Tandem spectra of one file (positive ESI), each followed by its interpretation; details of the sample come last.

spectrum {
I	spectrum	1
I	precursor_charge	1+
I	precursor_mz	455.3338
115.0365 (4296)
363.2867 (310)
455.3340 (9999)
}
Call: Likely formula C24H48O6 ([M+Na]+, ion C24H48NaO6+). It comes off at 7.0 min.
Peak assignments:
115.0365 = C3H8NaO3+
363.2867 = C21H40NaO3+ (C3H8O3 lost)
455.3340 = precursor

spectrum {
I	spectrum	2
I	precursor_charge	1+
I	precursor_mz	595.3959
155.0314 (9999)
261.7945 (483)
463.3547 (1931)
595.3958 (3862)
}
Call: Tentative composition C35H56NaO6+. It comes off at 7.0 min.
Ranked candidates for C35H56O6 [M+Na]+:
0.30 CC1(C)CCC2(C(=O)O)CCC3(C)C(CCC4C5(C)CCC(OC(=O)CCCC(=O)O)C(C)(C)C5CCC43C)C2C1
0.08 CC(C)C1CCC2(C(=O)O)CCC3(C)C(CCC4C5(C)CCC(OC(=O)CCCC(=O)O)C(C)(C)C5CCC43C)C12
0.03 CC(=O)OC(C)C(=O)OC1CCC2(C)C(CCC3(C)C2CCC2C4C(C(C)C)CCC4(C(=O)O)CCC23C)C1(C)C
0.03 COC(=O)C(C)C(=O)OC1CCC2(C)C(CCC3(C)C2CCC2C4C(C(C)C)CCC4(C(=O)O)CCC23C)C1(C)C
0.56 not listed
Peak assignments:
155.0314 = C5H8NaO4+
463.3547 = C30H48NaO2+
595.3958 = precursor

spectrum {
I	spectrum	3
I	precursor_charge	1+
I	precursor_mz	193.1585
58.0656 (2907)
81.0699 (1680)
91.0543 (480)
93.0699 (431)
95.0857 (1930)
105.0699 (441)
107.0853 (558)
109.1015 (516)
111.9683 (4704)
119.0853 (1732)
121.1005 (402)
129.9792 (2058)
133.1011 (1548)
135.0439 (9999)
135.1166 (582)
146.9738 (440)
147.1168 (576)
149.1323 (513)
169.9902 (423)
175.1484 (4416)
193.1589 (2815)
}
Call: Likely formula C13H20O ([M+H]+, ion C13H21O+). Much of the strong signal is not assigned to this ion. It comes off at 7.1 min.

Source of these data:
Organism: Mus musculus
MS platform: Q Exactive
Run details: extract: methanol-water (1:1); sleep: sleep deprivation; method: C18 reverse phase, positive mode, Q Exactive; strain: C57BL/6N; treatment: BBS (control); material: stool; latitude and longitude as deposited: 42.06 N, 87.67 W; time: post stress
Data set: ONR Primary - Stool
